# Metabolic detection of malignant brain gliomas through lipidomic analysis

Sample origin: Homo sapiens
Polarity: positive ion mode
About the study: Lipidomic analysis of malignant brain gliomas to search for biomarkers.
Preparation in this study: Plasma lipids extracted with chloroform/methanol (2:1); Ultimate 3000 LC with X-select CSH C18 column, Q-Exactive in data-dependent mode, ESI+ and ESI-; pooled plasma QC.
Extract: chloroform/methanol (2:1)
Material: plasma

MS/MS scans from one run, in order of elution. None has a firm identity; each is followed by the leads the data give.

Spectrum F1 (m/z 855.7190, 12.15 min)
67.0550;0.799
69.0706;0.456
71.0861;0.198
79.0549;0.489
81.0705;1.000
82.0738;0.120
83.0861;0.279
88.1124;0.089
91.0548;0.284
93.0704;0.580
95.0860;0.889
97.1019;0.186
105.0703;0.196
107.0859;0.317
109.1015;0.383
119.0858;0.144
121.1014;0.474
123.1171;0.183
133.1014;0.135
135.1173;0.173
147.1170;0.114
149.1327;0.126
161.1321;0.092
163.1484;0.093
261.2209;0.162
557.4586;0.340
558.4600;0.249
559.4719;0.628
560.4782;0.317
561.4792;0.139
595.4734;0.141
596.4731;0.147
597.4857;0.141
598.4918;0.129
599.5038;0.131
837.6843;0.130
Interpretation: Ion formula probably C53H95N2O6+. This ion alone may not settle the call.

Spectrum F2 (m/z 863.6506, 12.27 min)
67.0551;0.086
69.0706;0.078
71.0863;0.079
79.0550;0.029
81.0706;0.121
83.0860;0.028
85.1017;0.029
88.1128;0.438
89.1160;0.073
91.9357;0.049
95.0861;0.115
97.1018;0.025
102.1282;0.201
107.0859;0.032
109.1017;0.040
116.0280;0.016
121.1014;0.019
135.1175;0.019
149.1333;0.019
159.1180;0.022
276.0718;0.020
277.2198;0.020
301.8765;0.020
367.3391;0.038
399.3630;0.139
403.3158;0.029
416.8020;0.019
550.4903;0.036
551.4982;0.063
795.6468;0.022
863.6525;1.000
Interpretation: Ion formula probably C53H92KO6+. This ion alone may not settle the call.

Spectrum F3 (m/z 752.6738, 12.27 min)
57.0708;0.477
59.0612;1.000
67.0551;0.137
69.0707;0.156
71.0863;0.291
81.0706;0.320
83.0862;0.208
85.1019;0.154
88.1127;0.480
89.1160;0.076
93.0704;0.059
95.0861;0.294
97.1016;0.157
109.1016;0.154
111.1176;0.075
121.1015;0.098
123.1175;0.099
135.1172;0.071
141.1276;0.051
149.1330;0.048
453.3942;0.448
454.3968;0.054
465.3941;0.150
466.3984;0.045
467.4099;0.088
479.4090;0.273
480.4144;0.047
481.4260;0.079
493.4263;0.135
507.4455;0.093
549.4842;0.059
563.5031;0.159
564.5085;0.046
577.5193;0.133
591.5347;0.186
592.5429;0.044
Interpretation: Fragments: 479.4090 C30H55O4+, 453.3942 C28H53O4+, 95.0861 C7H11+, 81.0706 C6H9+, 71.0863 C5H11+, 57.0708 C4H9+. Ion formula C46H90NO6+; adduct and structure open. Likely class: Glycerolipids.

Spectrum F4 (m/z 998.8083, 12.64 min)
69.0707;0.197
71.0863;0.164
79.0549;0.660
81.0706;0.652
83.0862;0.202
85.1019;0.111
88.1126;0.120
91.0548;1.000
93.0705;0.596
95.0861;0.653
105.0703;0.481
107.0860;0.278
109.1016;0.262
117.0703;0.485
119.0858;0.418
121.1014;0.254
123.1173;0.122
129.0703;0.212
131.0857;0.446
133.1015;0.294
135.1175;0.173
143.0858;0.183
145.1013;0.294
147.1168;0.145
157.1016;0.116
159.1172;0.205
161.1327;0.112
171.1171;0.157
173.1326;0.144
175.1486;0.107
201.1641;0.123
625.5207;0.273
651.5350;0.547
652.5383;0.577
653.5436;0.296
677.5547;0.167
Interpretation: Ion formula probably C65H106NO6+. Likely class: Glycerolipids. What was isolated is the M+2 isotope of that ion.

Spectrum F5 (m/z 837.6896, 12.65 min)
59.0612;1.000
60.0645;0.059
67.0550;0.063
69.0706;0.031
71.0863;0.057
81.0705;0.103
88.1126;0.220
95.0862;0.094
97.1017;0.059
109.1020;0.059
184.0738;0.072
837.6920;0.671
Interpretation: Ion formula probably C52H94NaO6+. This ion alone may not settle the call. Some main peaks are unassigned, so the spectrum may be mixed.

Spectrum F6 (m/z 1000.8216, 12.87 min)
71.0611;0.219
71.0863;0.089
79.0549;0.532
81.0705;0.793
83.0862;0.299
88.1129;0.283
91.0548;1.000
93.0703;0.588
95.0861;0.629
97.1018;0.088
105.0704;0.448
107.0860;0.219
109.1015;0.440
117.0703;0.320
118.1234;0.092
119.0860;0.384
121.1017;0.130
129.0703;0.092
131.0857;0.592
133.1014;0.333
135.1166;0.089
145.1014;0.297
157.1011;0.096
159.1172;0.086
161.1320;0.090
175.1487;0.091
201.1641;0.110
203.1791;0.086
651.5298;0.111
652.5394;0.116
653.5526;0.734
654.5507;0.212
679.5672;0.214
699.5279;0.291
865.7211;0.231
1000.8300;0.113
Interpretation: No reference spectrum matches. No formula scored well. Small ions: 95.0861 C7H11+, 91.0548 C7H7+, 81.0705 C6H9+. Possible markers: 91.0548 (benzyl or tropylium).

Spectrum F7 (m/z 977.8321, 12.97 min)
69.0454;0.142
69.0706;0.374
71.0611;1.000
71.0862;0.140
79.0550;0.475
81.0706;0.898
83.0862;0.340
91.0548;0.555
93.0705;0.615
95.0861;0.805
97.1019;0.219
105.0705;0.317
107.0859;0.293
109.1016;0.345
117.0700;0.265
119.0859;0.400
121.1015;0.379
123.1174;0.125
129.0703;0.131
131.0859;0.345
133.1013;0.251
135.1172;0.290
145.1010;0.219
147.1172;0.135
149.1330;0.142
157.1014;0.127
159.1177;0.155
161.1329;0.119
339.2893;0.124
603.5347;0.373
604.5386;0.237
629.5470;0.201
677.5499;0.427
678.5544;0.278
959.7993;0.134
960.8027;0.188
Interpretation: Ion formula probably C63H110NO6+. What was isolated is the M+1 isotope of that ion.

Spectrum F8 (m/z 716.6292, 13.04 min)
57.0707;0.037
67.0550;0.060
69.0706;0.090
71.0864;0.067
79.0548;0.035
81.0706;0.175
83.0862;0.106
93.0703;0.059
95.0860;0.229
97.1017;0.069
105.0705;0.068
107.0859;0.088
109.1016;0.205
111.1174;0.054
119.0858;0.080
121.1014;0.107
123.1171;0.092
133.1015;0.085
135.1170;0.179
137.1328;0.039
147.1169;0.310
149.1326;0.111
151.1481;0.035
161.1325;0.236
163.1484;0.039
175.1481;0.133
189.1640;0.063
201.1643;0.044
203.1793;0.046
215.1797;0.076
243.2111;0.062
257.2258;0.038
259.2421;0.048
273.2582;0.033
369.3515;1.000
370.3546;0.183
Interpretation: Assigned ions: 369.3515 C27H45+, 161.1325 C12H17+, 147.1169 C11H15+, 135.1170 C10H15+, 109.1016 C8H13+, 95.0860 C7H11+. Tentatively the lipid CE 22:5 (C49H78O2, [M+NH4]+).

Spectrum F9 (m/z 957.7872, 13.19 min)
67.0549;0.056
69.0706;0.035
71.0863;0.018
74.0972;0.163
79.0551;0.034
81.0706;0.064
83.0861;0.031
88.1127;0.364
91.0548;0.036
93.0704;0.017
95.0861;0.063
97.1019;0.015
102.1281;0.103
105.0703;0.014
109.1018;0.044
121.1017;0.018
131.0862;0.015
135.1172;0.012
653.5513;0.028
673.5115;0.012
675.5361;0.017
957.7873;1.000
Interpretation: Ion formula C61H106NaO6+; adduct and structure open. This ion alone may not settle the call.

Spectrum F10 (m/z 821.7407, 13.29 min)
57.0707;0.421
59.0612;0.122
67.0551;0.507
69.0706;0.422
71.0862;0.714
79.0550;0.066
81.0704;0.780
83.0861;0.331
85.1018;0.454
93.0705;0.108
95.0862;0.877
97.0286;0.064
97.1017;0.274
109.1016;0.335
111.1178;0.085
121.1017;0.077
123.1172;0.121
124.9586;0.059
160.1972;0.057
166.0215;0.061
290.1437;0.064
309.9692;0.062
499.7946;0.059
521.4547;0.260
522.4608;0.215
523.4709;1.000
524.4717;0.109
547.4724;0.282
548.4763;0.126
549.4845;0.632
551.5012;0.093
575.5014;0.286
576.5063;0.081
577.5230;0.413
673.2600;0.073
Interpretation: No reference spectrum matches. No formula scored well. Small ions: 95.0862 C7H11+, 81.0704 C6H9+, 71.0862 C5H11+.

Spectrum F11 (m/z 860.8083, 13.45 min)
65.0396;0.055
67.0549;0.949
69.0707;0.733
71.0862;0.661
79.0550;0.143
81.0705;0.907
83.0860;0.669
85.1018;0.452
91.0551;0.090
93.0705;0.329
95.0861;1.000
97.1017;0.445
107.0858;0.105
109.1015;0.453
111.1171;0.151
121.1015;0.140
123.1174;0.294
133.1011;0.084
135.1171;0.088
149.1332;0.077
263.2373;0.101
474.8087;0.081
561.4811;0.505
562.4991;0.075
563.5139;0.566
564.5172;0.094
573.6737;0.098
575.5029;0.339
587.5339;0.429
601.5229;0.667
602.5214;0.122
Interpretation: Fragments: 95.0861 C7H11+, 83.0860 C6H11+, 81.0705 C6H9+, 71.0862 C5H11+, 69.0707 C5H9+, 67.0549 C5H7+. Ion formula probably C55H106NO5+.

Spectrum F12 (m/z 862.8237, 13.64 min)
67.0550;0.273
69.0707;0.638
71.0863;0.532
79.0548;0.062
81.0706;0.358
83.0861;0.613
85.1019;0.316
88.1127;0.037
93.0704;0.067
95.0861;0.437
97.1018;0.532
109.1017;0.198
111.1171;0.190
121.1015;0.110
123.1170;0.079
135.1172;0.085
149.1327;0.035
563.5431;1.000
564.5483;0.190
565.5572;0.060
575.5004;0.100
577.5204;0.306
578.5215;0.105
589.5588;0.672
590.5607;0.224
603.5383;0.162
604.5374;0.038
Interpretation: Main product ions: 589.5588 C39H73O3+, 563.5431 C37H71O3+. Ion formula probably C55H108NO5+.

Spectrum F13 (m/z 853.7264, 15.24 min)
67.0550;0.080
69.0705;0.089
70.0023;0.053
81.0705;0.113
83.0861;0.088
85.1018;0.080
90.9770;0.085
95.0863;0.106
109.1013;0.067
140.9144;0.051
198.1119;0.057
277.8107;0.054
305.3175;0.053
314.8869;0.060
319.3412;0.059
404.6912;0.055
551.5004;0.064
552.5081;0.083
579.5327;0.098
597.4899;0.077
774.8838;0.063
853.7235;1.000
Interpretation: Ion formula probably C53H98NaO6+.

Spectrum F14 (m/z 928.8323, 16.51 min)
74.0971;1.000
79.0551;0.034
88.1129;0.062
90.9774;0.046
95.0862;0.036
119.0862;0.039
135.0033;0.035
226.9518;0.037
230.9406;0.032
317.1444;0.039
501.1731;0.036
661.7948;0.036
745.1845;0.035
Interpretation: Ion formula probably C59H110NO6+.

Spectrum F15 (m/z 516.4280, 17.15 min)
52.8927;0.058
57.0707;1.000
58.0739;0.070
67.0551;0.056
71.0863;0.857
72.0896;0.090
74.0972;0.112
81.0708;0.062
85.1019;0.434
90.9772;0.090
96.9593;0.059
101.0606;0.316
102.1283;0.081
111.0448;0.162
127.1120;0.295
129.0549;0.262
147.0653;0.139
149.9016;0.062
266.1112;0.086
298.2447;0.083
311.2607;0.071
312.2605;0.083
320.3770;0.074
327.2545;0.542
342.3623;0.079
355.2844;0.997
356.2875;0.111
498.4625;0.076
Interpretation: Ion formula probably C29H58NO6+.
